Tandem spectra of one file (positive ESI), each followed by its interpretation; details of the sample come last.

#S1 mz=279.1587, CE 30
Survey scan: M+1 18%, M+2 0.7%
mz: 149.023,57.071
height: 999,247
label: C8H5O3+,C4H9+
Which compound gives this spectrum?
Ion C16H23O4+, likely [M+H]+ of C16H22O4; structure open. Class: Benzene and substituted derivatives. Estimated probability 1.00. Observed at 10.2 min.
Candidates for C16H22O4 [M+H]+, with the chance of each: Dibutyl phthalate, CCCCOC(=O)c1ccccc1C(=O)OCCCC: 0.30; Diisobutyl phthalate, CC(C)COC(=O)c1ccccc1C(=O)OCC(C)C: 0.11; other: 0.59

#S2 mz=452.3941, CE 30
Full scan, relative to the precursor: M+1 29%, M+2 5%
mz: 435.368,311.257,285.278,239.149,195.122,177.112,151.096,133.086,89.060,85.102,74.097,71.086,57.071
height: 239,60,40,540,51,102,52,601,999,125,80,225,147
label: -,-,-,C10H23O6+,C8H19O5+,-,C6H15O4+,-,-,C6H13+,-,C5H11+,C4H9+
What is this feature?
Likely CCCCCCCCCCCCCCOCCOCCOCCOCCOCCO or a close isomer (C24H50O6, [M+NH4]+). Class: Organooxygen compounds. Estimated probability 0.73. Observed at 10.3 min.
Candidates for C24H50O6 [M+NH4]+, with the chance of each: CCCCCCCCCCCCCCOCCOCCOCCOCCOCCO: 0.73; other: 0.27

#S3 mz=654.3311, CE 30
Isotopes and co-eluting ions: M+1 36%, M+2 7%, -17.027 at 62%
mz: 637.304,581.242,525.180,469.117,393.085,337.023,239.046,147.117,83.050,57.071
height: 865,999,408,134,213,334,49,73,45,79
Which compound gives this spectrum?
Tentative composition C33H54NO8P2+. Observed at 10.3 min.

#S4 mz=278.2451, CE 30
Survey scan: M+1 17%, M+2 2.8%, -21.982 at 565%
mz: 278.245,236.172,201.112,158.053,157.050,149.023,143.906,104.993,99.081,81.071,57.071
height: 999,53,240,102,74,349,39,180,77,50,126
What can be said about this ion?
Composition C16H33NNaO+; not identified further. Another ion of the same compound would help confirm this. Observed at 10.3 min.

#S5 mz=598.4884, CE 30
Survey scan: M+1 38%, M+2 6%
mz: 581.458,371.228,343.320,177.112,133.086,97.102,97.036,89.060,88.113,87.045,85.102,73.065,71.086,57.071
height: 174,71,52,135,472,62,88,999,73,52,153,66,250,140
label: -,C16H35O9+,-,-,-,C7H13+,-,-,-,C4H7O2+,C6H13+,C4H9O+,C5H11+,C4H9+
What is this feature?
Tentatively CCCCCCCCCCCCCCCOCCOCCOCCOCCOCCOCCOCCOCCO or a related isomer (C31H64O9, [M+NH4]+). Class: Organooxygen compounds. Estimated probability 0.63. Observed at 10.4 min.
Candidates for C31H64O9 [M+NH4]+, with the chance of each: CCCCCCCCCCCCCCCOCCOCCOCCOCCOCCOCCOCCOCCO: 0.63; other: 0.37

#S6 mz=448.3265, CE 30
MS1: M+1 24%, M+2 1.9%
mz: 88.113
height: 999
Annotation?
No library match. Formula candidates: C23H46NO7+ (score 0.80, explains 76%). Fragments with one fitting formula: 88.113 C5H14N+. Observed at 10.5 min.

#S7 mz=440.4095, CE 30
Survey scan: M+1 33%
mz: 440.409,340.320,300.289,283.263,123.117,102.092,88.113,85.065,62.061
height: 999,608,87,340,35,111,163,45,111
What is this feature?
Ion C27H54NO3+, likely [M+H]+ of C27H53NO3; structure open. Observed at 10.5 min.

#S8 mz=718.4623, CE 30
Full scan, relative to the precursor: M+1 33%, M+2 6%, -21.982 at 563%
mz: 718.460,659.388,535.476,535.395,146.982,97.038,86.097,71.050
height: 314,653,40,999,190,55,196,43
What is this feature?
Tentative composition C35H70NNaO10P+. Observed at 10.5 min.

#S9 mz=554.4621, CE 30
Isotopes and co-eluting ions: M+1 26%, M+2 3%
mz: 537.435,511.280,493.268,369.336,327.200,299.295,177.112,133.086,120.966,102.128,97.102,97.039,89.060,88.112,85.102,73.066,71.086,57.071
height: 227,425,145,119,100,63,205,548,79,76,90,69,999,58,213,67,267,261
label: -,-,-,-,-,C19H39O2+,-,-,-,-,C7H13+,-,-,-,C6H13+,C4H9O+,C5H11+,C4H9+
What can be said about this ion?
Tentatively CCCCCCCCCCCCCCCOCCOCCOCCOCCOCCOCCOCCO or a related isomer (C29H60O8, [M+NH4]+). Class: Organooxygen compounds. Estimated probability 0.61. Observed at 10.5 min.
Candidates for C29H60O8 [M+NH4]+, with the chance of each: CCCCCCCCCCCCCCCOCCOCCOCCOCCOCCOCCOCCO: 0.61; other: 0.39

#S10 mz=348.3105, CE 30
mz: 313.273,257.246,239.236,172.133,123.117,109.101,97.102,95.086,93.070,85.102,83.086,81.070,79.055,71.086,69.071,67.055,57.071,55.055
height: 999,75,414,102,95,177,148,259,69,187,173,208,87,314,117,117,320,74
label: -,-,-,C9H18NO2+,C9H15+,C8H13+,C7H13+,C7H11+,C7H9+,C6H13+,C6H11+,C6H9+,C6H7+,C5H11+,C5H9+,C5H7+,C4H9+,C4H7+
What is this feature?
Composition C19H42NO4+; not identified further. Class: Glycerolipids. Estimated probability 1.00. The spectrum may be mixed. Observed at 10.5 min.

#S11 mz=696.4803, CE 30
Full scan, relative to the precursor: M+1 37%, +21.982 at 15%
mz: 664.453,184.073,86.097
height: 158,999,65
label: -,C5H15NO4P+,C5H12N+
Best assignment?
Tentatively the lipid PC 27:0;O2 (C35H70NO10P, [M+H]+). Estimated probability 0.78. Observed at 10.5 min.

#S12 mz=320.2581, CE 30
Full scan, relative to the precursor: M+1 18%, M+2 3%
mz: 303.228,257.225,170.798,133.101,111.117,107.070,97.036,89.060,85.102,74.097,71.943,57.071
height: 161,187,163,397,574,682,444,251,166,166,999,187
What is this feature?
Composition C20H34NO2+; not identified further. Some main peaks are unassigned, so the spectrum may be mixed. Observed at 10.6 min.

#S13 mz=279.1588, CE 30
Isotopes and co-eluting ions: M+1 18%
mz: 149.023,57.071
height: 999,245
label: C8H5O3+,C4H9+
Best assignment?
Ion C16H23O4+, likely [M+H]+ of C16H22O4; structure open. Class: Benzene and substituted derivatives. Estimated probability 1.00. Observed at 10.6 min.
Candidates for C16H22O4 [M+H]+, with the chance of each: Dibutyl phthalate, CCCCOC(=O)c1ccccc1C(=O)OCCCC: 0.30; Diisobutyl phthalate, CC(C)COC(=O)c1ccccc1C(=O)OCC(C)C: 0.11; other: 0.59

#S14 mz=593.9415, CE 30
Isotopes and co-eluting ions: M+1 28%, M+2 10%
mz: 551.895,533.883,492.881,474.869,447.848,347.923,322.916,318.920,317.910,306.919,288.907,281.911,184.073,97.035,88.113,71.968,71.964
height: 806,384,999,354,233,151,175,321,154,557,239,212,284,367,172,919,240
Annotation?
Reads as inorganic or metal-containing ion. Estimated probability 0.80. Observed at 10.6 min.

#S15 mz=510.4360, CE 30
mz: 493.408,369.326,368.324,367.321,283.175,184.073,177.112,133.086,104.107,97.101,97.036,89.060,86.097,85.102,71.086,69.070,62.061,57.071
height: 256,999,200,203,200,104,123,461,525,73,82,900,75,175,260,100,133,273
label: -,-,-,-,-,-,-,-,-,C7H13+,-,-,-,C6H13+,C5H11+,C5H9+,-,C4H9+
Annotation?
Tentative composition C27H60NO7+. The call may need more than this one scan. Estimated probability 0.83. The spectrum may be mixed. Observed at 10.6 min.

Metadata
Sample origin: Mus musculus
Mass spectrometer: Thermo Q Exactive Plus Orbitrap
Study design: Mouse N2A cells lacking Piezo1 were transfected with an empty tdTomato vector (mock), TMEM120A or TMEM120B. Lipid profiles were compared to test whether TMEM120A changes cellular lipid content, which could explain its inhibition of PIEZO2 channels.
Material: Neuro2A cells
Strain: N2A Piezo1 knockout cell line
Method: positive ionization, reversed phase lipidomics
Time: 48 hours after transfection
Sample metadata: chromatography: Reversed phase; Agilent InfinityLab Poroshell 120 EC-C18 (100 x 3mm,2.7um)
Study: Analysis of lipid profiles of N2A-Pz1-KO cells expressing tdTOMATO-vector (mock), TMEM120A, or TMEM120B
